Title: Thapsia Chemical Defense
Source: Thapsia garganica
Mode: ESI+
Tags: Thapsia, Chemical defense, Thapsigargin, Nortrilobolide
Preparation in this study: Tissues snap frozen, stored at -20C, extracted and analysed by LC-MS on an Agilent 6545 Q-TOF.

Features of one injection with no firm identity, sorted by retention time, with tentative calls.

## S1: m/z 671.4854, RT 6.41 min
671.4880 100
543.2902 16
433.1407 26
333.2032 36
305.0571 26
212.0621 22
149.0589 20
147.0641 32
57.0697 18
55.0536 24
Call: Tentative composition C39H68NaO7+. This scan alone may not settle the call.
Candidates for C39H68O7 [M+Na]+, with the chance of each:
  Uvaricin, CCCCCCCCCCC(OC(C)=O)C1CCC(C2CCC(C(O)CCCCCCCCCCCCC3=CC(C)OC3=O)O2)O1: 0.11
  other: 0.89
Annotated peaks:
  m/z 671.4880 C39H68NaO7+ precursor
  m/z 149.0589 C9H9O2+
  m/z 147.0641 C6H11O4+
  m/z 57.0697 C4H9+
  m/z 55.0536 C4H7+

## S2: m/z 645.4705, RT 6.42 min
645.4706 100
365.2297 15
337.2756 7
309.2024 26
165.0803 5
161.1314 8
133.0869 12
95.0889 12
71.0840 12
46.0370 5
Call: Tentative composition C39H65O7+. This scan alone may not settle the call.

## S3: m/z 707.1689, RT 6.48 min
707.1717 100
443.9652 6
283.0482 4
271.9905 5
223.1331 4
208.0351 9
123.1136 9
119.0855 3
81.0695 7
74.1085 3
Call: By mass alone: 119.0855 C9H11+, 81.0695 C6H9+.

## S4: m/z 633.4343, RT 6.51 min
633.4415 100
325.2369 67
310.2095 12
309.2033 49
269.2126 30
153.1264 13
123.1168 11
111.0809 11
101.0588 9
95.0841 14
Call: By mass alone: 123.1168 C9H15+, 111.0809 C7H11O+.

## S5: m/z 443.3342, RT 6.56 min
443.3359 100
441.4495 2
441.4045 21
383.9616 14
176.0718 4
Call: Tentative composition C23H48NaO6+. This scan alone may not settle the call.

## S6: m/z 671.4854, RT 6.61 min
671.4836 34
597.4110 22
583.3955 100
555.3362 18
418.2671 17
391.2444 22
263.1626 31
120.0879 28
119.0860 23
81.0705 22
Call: Tentative composition C39H68NaO7+. This scan alone may not settle the call.
Candidates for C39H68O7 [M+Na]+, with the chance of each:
  Uvaricin, CCCCCCCCCCC(OC(C)=O)C1CCC(C2CCC(C(O)CCCCCCCCCCCCC3=CC(C)OC3=O)O2)O1: 0.10
  other: 0.90
Annotated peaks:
  m/z 671.4836 C39H68NaO7+ precursor
  m/z 597.4110 C35H58NaO6+ (C4H10O lost)
  m/z 583.3955 C34H56NaO6+ (C5H12O lost)
  m/z 418.2671 C23H39NaO5+•
  m/z 119.0860 C9H11+
  m/z 81.0705 C6H9+

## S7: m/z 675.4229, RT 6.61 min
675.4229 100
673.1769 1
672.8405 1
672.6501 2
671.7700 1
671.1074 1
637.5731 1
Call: Tentative composition C40H60NaO7+. This ion alone may not settle the call.

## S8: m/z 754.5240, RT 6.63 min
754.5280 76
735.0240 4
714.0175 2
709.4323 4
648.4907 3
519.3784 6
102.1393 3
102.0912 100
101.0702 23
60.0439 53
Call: By mass alone: 101.0702 C4H9N2O+, 60.0439 C2H6NO+.

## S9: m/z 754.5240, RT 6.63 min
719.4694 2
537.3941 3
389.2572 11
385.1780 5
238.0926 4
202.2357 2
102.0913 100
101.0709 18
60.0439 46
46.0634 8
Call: By mass alone: 101.0709 C4H9N2O+, 60.0439 C2H6NO+.

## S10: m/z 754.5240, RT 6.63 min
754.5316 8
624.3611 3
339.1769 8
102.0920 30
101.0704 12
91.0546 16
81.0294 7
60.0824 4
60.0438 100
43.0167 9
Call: By mass alone: 102.0920 C5H12NO+, 101.0704 C4H9N2O+, 91.0546 C7H7+, 60.0438 C2H6NO+, 43.0167 C2H3O+. Often a marker: 91.0546 (benzyl or tropylium); isomers are possible.

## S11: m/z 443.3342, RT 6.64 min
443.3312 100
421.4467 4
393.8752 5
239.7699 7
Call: Tentative composition C23H48NaO6+. This scan alone may not settle the call.

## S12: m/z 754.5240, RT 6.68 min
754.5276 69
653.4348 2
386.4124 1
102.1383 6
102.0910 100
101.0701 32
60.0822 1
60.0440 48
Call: By mass alone: 101.0701 C4H9N2O+, 60.0440 C2H6NO+.

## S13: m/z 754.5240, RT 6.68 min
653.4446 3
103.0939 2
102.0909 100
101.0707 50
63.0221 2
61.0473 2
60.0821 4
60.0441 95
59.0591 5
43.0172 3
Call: By mass alone: 101.0707 C4H9N2O+, 60.0441 C2H6NO+.

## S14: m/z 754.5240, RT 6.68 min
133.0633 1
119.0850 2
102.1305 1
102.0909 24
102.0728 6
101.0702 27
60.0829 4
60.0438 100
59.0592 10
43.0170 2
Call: By mass alone: 101.0702 C4H9N2O+, 60.0438 C2H6NO+, 59.0592 C2H7N2+.

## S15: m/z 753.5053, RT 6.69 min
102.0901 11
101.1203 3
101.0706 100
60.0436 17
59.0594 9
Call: By mass alone: 101.0706 C4H9N2O+, 60.0436 C2H6NO+, 59.0594 C2H7N2+.

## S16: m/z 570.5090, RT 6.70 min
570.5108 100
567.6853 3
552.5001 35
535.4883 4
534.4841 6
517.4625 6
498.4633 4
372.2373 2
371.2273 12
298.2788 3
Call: A weak lead: Cer 34:1;O4, C34H67NO5, [M+H]+.
Annotated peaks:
  m/z 570.5108 C34H68NO5+ precursor
  m/z 552.5001 C34H66NO4+ (H2O lost)
  m/z 534.4841 C34H64NO3+ (2 H2O lost)
  m/z 517.4625 C34H61O3+ (2 H2O + NH3 lost)

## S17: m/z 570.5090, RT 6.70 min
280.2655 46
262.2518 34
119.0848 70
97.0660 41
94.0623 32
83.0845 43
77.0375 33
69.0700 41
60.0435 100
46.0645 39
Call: Tentative composition C34H68NO5+.
Annotated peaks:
  m/z 262.2518 C18H32N+
  m/z 119.0848 C9H11+
  m/z 83.0845 C6H11+
  m/z 77.0375 C6H5+
  m/z 69.0700 C5H9+
  m/z 60.0435 C2H6NO+
  m/z 46.0645 C2H8N+

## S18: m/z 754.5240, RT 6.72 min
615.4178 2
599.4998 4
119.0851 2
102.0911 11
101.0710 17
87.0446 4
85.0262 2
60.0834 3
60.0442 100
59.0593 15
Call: By mass alone: 101.0710 C4H9N2O+, 60.0442 C2H6NO+, 59.0593 C2H7N2+.

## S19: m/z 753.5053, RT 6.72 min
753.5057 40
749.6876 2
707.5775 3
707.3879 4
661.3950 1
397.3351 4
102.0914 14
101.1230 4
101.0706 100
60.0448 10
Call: By mass alone: 102.0914 C5H12NO+, 101.0706 C4H9N2O+, 60.0448 C2H6NO+.

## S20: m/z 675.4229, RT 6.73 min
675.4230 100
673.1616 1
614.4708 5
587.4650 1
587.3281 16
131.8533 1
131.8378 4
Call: Tentative composition C40H60NaO7+. This ion alone may not settle the call.

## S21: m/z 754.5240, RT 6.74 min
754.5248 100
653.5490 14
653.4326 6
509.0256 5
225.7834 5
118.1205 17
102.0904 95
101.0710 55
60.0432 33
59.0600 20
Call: By mass alone: 101.0710 C4H9N2O+, 60.0432 C2H6NO+, 59.0600 C2H7N2+.

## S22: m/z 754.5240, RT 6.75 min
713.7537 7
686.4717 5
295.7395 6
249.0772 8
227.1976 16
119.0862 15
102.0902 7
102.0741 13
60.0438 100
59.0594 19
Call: By mass alone: 119.0862 C9H11+, 60.0438 C2H6NO+, 59.0594 C2H7N2+.

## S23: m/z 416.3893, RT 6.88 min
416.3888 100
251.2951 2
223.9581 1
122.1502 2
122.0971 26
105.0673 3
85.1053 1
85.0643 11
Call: C28H50NO+; most likely C28H49NO as [M+H]+. No structure assigned. Class: Fatty Acyls.
Candidates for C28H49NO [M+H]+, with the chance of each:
  CCCCCCCCCCCCCCCCCCCC(=O)NCCc1ccccc1 (in silico): 0.20
  other: 0.80
Annotated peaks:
  m/z 416.3888 C28H50NO+ precursor
  m/z 122.0971 C8H12N+
  m/z 85.0643 C5H9O+

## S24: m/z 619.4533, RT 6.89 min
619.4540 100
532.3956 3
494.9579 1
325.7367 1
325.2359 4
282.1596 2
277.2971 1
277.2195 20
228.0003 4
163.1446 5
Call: Tentative composition C35H64NaO7+.

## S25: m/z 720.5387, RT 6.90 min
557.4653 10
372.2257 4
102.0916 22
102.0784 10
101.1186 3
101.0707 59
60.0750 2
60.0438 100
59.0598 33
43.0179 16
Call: By mass alone: 102.0916 C5H12NO+, 101.0707 C4H9N2O+, 60.0438 C2H6NO+, 59.0598 C2H7N2+, 43.0179 C2H3O+.

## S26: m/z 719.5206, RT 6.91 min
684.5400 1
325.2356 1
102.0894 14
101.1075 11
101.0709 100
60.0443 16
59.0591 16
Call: By mass alone: 101.1075 C5H13N2+, 101.0709 C4H9N2O+, 60.0443 C2H6NO+.

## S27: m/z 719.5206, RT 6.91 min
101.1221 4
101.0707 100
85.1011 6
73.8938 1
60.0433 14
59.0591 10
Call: By mass alone: 101.0707 C4H9N2O+, 85.1011 C6H13+, 60.0433 C2H6NO+.

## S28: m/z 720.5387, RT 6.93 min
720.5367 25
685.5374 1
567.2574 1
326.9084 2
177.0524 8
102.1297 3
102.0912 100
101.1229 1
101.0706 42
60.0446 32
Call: By mass alone: 101.0706 C4H9N2O+, 60.0446 C2H6NO+.

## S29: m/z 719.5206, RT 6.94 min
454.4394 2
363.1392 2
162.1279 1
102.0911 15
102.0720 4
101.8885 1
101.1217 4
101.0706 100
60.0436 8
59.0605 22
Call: By mass alone: 101.0706 C4H9N2O+, 60.0436 C2H6NO+, 59.0605 C2H7N2+. Ranked ion formulas (unconfirmed): C41H71N2O8+ (score 0.16, explains 83%).

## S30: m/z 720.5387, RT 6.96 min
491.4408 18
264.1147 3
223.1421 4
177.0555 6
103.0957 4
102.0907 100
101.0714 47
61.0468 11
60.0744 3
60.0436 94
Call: By mass alone: 101.0714 C4H9N2O+, 60.0436 C2H6NO+.

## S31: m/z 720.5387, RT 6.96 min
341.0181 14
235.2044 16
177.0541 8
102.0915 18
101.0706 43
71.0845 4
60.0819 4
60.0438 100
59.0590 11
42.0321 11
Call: By mass alone: 102.0915 C5H12NO+, 101.0706 C4H9N2O+, 60.0438 C2H6NO+.

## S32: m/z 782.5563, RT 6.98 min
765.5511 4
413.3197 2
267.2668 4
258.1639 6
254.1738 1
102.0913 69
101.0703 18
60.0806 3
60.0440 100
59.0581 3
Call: By mass alone: 101.0703 C4H9N2O+, 60.0440 C2H6NO+.

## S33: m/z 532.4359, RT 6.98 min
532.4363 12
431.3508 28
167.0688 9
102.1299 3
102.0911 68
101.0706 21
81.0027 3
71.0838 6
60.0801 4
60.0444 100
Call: Ranked ion formulas (unconfirmed): C33H58NO4+ (score 0.84, explains 67%). If C33H58NO4+: peaks explained: 431.3508 C28H47O3+, 167.0688 C9H11O3+, 102.0911 C5H12NO+, 60.0801 C3H10N+, 60.0444 C2H6NO+.

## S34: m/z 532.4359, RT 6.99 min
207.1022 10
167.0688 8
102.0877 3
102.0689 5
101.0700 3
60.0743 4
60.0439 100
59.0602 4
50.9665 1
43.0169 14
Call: Ranked ion formulas (unconfirmed): C33H58NO4+ (score 0.78, explains 63%). If C33H58NO4+: fragments: 207.1022 C12H15O3+, 167.0688 C9H11O3+, 60.0439 C2H6NO+, 43.0169 C2H3O+.
